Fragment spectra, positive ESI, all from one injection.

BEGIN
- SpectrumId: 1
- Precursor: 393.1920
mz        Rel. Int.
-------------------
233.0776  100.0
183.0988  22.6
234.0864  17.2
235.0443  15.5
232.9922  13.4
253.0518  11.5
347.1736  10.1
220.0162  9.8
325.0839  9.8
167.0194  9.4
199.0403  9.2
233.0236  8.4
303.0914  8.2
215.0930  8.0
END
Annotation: Ranked ion formulas (unconfirmed): C22H25N4O3+ (75% of fragment height). Retention time: 80 s.

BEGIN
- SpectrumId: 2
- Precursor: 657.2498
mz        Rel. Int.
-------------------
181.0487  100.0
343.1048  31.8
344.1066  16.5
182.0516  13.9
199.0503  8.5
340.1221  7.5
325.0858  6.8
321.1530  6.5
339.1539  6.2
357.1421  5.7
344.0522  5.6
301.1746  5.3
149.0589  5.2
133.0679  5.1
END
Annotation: Best ion formula, uncertain: C34H41O13+. Confidence 0.50. Retention time: 223 s.
Fragment ions: 149.0589 = C9H9O2+ | 181.0487 = C9H9O4+ | 321.1530 = C14H25O8+ | 325.0858 = C22H13O3+ | 343.1048 = C15H19O9+ | 357.1421 = C13H25O11+

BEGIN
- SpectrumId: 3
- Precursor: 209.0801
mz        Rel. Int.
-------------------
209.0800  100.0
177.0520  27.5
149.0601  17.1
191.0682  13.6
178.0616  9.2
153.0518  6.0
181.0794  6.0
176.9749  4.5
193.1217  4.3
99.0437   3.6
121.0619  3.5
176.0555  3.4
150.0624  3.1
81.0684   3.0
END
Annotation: Ion formula C11H13O4+; adduct and structure open. Retention time: 183 s.

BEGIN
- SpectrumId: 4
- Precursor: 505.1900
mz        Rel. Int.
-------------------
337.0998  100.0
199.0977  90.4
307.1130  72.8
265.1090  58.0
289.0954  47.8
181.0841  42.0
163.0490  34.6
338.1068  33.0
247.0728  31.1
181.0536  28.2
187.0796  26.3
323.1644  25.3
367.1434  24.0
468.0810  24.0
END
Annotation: Ranked ion formulas (unconfirmed): C27H29N4O4S+ (92% of fragment height). Precursor loses C12H20O10 to 181.0841. Retention time: 144 s.

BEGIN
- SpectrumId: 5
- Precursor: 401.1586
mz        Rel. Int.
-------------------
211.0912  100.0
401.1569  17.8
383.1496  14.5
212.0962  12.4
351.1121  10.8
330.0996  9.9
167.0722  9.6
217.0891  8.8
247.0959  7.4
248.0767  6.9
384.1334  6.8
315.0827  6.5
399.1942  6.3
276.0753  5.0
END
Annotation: Best ion formula, uncertain: C22H25O7+. Another ion of the same compound would help confirm this. Much of the strong signal is not assigned to this ion. Retention time: 184 s.

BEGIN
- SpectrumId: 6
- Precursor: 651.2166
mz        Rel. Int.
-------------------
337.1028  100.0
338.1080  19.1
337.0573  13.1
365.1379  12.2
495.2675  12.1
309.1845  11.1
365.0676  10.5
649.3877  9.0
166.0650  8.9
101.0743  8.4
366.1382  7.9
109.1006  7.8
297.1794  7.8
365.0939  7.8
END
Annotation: [2M+Na]+ of C18H18O5, probably Diethylene glycol dibenzoate, O=C(OCCOCCOC(=O)c1ccccc1)c1ccccc1. Another ion of the same compound would help confirm this. Confidence 0.75. Retention time: 362 s.
Fragment ions: 297.1794 = C18H26NaO2+ | 337.0573 = C15H13O9+ | 365.0676 = C20H13O7+ | 365.0939 = C26H14NaO+

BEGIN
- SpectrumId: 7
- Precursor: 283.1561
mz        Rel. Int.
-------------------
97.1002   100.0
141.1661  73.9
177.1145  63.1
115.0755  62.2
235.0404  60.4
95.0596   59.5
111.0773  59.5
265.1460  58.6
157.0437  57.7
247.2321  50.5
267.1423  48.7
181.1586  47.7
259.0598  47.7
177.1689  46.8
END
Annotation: Precursor loses H2O to 265.1460. Fragments with one fitting formula: 97.1002 C7H13+. Retention time: 127 s.

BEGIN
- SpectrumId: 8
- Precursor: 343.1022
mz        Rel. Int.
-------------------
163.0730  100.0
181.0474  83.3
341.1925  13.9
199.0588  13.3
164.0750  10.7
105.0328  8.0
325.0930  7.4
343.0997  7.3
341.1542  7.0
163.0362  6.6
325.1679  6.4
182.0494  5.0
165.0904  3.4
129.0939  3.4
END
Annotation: Ranked ion formulas (unconfirmed): C14H20N2O6P+ (77% of fragment height). Retention time: 165 s.

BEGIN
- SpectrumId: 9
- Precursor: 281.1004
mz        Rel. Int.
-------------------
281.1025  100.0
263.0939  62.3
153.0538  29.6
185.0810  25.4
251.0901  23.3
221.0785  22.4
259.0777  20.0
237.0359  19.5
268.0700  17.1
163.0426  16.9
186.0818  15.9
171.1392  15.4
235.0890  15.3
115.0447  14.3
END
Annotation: Precursor loses CH2O to 251.0901, C2H4O2 to 221.0785. Retention time: 135 s.

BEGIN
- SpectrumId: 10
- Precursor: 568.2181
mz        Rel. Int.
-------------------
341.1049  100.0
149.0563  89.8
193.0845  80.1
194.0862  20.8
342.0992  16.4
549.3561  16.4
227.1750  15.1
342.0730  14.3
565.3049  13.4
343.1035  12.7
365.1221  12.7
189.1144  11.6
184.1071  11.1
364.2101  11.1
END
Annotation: Ion formula C30H34NO10+; adduct and structure open. This scan alone may not settle the call. Confidence 0.94. Retention time: 362 s.
Fragment ions: 193.0845 = C11H13O3+ | 342.0992 = C18H16NO6+ | 343.1035 = C15H19O9+ | 365.1221 = C18H21O8+

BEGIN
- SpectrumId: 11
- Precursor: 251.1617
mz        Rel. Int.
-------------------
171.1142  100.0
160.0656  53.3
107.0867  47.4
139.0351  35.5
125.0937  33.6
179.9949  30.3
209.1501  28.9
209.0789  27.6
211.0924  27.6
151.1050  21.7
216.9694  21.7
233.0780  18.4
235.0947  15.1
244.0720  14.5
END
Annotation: Precursor loses C2H2O to 209.1501. Fragments with one fitting formula: 107.0867 C8H11+. Retention time: 201 s.

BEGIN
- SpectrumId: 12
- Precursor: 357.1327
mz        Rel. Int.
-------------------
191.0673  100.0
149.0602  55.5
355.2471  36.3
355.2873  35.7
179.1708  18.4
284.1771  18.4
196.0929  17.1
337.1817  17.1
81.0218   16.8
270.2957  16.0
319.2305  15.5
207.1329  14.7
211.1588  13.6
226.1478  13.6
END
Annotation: Best ion formula, uncertain: C20H21O6+. This scan alone may not settle the call. Much of the strong signal is not assigned to this ion. Retention time: 307 s.

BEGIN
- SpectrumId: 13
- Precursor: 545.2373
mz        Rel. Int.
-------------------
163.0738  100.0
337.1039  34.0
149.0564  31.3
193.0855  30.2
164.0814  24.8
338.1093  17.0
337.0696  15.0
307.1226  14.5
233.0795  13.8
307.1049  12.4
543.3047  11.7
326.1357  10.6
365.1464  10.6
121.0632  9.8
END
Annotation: Ranked ion formulas (unconfirmed): C33H34N2NaO4+ (89% of fragment height). Retention time: 382 s.

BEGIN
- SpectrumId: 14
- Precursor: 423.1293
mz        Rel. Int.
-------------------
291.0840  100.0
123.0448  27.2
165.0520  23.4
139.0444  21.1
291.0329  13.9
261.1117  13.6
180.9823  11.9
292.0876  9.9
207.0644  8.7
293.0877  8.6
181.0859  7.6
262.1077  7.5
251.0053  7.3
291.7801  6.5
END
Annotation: Tentatively Oc1ccc(C2Oc3cc(OC4OCC(O)C(O)C4O)cc(O)c3CC2O)cc1O or a related isomer (C20H22O10, [M+H]+). Confidence 0.53. Retention time: 90 s.
Structure candidates for C20H22O10 [M+H]+, most likely first: 18% OCC1OC(Oc2cc(O)c3c(c2)OC(c2ccc(O)c(O)c2)C(O)C3)C(O)C1O | 4% Oc1ccc(C2Oc3cc(OC4OCC(O)C(O)C4O)cc(O)c3CC2O)cc1O | 78% other
Fragment ions: 123.0448 = C7H7O2+ | 181.0859 = C10H13O3+ | 207.0644 = C11H11O4+ | 251.0053 = C7H7O10+ (C13H16 lost) | 261.1117 = C15H17O4+ (C5H6O6 lost) | 291.0329 = C10H11O10+ (C10H12 lost) | 291.0840 = C15H15O6+ (C5H8O4 lost) | 293.0877 = C11H17O9+ (C9H6O lost)

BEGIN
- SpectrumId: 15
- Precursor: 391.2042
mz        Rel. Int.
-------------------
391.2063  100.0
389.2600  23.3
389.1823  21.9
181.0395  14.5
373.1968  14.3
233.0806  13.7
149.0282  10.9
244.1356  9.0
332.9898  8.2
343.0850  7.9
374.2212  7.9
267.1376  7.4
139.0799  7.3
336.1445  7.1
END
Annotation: Precursor loses H2O to 373.1968. Retention time: 218 s.

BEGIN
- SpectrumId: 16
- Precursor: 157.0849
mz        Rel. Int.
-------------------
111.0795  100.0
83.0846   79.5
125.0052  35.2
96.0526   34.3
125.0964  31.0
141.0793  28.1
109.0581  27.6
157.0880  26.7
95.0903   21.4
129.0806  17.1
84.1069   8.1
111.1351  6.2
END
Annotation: Best ion formula, uncertain: C8H13O3+. Retention time: 158 s.

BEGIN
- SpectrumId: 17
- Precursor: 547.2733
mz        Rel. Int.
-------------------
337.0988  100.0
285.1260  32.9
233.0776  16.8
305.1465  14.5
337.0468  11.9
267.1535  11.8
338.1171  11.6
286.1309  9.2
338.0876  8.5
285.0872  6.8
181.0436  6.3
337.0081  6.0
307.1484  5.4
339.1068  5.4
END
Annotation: Ion formula C24H44NaO12+; adduct and structure open. Another ion of the same compound would help confirm this. Much of the strong signal is not assigned to this ion. Retention time: 180 s.

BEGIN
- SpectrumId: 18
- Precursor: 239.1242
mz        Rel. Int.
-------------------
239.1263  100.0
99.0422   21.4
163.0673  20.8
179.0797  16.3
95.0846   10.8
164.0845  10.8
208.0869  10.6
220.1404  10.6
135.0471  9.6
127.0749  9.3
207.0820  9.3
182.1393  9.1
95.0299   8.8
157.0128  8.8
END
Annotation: Best ion formula, uncertain: C13H19O4+. This scan alone may not settle the call. Retention time: 156 s.

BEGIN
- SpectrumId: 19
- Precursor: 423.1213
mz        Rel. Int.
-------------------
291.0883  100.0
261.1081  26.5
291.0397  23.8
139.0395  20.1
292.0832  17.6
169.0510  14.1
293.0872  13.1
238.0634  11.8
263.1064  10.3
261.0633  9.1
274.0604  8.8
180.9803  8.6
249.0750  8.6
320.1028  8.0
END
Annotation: Ranked ion formulas (unconfirmed): C19H23N2O7S+ (100% of fragment height). Retention time: 80 s.

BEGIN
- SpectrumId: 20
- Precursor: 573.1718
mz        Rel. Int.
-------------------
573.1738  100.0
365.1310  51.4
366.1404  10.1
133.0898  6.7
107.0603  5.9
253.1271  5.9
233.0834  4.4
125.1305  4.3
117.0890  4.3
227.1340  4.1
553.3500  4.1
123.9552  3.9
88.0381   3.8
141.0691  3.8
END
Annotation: C30H30NaO10+; most likely C30H30O10 as [M+Na]+. No structure assigned. Another ion of the same compound would help confirm this. Confidence 0.84. Retention time: 363 s.
Fragment ions: 233.0834 = C13H13O4+ | 253.1271 = C10H21O7+ | 573.1738 = precursor

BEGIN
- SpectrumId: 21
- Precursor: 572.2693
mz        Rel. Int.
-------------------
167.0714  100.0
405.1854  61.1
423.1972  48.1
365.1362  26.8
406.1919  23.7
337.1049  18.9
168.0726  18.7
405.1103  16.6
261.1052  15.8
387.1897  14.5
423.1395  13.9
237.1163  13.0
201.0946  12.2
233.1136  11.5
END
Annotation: Best ion formula, uncertain: C27H42NO12+. Confidence 0.58. Retention time: 181 s.
Fragment ions: 167.0714 = C9H11O3+ | 406.1919 = C14H32NO12+ (C13H10 lost) | 423.1972 = C22H31O8+ (C5H11NO4 lost)

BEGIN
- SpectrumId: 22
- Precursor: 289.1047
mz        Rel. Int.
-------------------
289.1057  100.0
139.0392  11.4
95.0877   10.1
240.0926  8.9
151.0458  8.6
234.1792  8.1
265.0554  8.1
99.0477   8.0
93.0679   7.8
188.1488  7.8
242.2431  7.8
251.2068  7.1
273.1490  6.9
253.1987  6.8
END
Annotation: No annotation. Retention time: 291 s.

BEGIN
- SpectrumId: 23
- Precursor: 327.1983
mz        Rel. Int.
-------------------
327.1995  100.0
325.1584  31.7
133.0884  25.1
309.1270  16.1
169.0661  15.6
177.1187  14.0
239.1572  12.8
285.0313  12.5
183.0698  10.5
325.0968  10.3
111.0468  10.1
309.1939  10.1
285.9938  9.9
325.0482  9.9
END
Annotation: Best ion formula, uncertain: C14H31O8+. This scan alone may not settle the call. Retention time: 137 s.

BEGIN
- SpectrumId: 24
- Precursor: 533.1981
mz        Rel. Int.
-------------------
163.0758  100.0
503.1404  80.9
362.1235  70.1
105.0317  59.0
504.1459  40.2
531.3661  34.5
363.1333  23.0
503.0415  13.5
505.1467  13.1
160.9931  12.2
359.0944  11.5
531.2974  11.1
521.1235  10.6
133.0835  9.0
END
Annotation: Best ion formula, uncertain: C26H26FN8O4+. This spectrum alone may not be enough to confirm it. Confidence 0.53. Retention time: 357 s.
Structure candidates for C26H25FN8O4 [M+H]+, most likely first: 36% C#CCN(Cc1cc2c(=O)[nH]c(C)nc2cc1C)c1ccc(C(=O)NC(CCc2nn[nH]n2)C(=O)O)c(F)c1 | 64% other

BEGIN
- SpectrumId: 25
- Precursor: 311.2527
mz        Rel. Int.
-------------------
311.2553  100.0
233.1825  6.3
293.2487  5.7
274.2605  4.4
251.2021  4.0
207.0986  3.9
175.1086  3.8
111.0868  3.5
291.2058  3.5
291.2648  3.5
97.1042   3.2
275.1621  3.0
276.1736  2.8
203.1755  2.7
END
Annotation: Best ion formula, uncertain: C17H36NaO3+. Another ion of the same compound would help confirm this. Retention time: 396 s.

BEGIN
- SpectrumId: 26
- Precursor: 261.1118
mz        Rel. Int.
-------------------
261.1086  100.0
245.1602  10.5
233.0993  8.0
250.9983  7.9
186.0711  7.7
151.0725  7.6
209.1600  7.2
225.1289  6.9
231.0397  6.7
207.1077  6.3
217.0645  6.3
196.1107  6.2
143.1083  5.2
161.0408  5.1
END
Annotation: Best ion formula, uncertain: C13H18NaO4+. Another ion of the same compound would help confirm this. Retention time: 204 s.

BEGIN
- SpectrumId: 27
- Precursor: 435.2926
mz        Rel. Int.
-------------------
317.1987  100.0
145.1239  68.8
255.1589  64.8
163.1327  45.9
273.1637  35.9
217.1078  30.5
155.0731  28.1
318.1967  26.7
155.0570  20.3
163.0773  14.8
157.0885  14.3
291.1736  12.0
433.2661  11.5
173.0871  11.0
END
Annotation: Tentatively Bis[2-(2-butoxyethoxy)ethyl] hexandioate, CCCCOCCOCCOC(=O)CCCCC(=O)OCCOCCOCCCC or a related isomer (C22H42O8, [M+H]+). Retention time: 359 s.

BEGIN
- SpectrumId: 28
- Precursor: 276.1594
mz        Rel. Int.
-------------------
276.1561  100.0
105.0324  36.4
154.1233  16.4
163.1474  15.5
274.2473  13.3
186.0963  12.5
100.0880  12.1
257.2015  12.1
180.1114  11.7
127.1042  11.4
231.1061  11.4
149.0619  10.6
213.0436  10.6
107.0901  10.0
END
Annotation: Ranked ion formulas (unconfirmed): C16H22NO3+ (25% of fragment height). Retention time: 319 s.

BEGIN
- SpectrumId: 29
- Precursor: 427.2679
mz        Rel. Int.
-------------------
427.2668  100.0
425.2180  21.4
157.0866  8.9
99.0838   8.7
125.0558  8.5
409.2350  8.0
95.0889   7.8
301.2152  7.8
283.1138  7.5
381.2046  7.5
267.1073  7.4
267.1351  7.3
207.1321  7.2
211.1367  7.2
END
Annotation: Unassigned. Retention time: 237 s.

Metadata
Source given for the study: environmental samples
Mass spectrometer: maXis
This injection: material: soil swab near human cadaver; method: reverse phase C18, positive ESI, maXis II; treatment: cadaver decomposition; setting: temperate forest facility
Title: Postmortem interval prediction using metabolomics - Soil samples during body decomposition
